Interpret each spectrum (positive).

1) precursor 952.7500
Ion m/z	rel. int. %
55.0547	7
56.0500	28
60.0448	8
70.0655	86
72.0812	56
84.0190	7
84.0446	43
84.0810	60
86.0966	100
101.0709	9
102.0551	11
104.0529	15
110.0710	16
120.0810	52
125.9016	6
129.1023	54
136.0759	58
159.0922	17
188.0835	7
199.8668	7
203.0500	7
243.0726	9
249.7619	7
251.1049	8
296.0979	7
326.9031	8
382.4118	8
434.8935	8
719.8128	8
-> Fragments with one fitting formula: 159.0922 C10H11N2+, 136.0759 C8H10NO+, 129.1023 C6H13N2O+, 120.0810 C8H10N+, 110.0710 C5H8N3+, 102.0551 C4H8NO2+, 101.0709 C4H9N2O+, 86.0966 C5H12N+, 84.0810 C5H10N+, 84.0446 C4H6NO+, 72.0812 C4H10N+, 70.0655 C4H8N+, 60.0448 C2H6NO+, 56.0500 C3H6N+, 55.0547 C4H7+. Eluted at 4.8 min.

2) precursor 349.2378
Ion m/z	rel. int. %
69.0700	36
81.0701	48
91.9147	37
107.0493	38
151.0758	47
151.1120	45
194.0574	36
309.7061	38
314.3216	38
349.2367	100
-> Best ion formula, uncertain: C21H33O4+. Eluted at 4.8 min.
Peak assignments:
  69.0700 = C5H9+
  81.0701 = C6H9+
  107.0493 = C7H7O+
  151.0758 = C9H11O2+ (loss of C12H22O2)
  151.1120 = C10H15O+ (loss of C11H18O3)
  194.0574 = C10H10O4+•
  349.2367 = C21H33O4+ precursor
Ranked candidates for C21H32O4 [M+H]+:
  CCCCCc1cc(OC)c(C2CCCCC2C(=O)OC)c(OC)c1 16%
  CCc1c(O)cc2c(c1C(CC)CC)OC(C)(CCC(=O)OC)CC2 4%
  none of these 80%

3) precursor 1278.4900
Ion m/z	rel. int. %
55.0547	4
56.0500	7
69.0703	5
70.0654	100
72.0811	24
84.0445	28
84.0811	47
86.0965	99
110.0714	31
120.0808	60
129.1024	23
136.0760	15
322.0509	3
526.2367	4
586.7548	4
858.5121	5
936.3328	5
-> Fragments with one fitting formula: 136.0760 C8H10NO+, 129.1024 C6H13N2O+, 120.0808 C8H10N+, 110.0714 C5H8N3+, 86.0965 C5H12N+, 84.0811 C5H10N+, 84.0445 C4H6NO+, 72.0811 C4H10N+, 70.0654 C4H8N+, 56.0500 C3H6N+. Eluted at 4.8 min.

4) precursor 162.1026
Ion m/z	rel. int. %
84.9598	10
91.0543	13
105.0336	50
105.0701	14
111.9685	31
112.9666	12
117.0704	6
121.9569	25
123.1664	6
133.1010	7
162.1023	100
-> Likely inorganic or metal-containing ion. This scan alone may not settle the call. Eluted at 6.7 min.

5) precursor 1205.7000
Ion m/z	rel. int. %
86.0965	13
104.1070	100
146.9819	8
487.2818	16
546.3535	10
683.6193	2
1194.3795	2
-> Fragments with one fitting formula: 104.1070 C5H14NO+, 86.0965 C5H12N+. Eluted at 6.9 min.

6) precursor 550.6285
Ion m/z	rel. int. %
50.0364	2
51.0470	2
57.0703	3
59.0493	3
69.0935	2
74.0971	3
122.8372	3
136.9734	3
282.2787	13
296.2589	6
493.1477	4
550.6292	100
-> Best ion formula, uncertain: C38H80N+. Eluted at 9.5 min.

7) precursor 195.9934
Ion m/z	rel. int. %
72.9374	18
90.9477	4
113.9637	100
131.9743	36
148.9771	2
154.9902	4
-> Likely inorganic or metal-containing ion. Eluted at 12.1 min.

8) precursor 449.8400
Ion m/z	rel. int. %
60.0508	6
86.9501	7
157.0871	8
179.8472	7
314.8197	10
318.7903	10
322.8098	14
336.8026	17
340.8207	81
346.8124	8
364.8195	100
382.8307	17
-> Likely inorganic or metal-containing ion. Eluted at 12.2 min.

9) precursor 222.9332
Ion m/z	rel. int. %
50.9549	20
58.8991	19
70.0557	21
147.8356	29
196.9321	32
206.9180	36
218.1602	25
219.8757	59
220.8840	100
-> Likely inorganic or metal-containing ion. Eluted at 12.4 min.

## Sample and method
Organism or sample type: Mus musculus
Instrument: Q Exactive
Preparation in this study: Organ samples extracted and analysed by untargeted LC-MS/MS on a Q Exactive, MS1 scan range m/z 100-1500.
Sample metadata: material: blood; sex: female
Dataset: ABX 3D Mouse Plates 22-28
Repository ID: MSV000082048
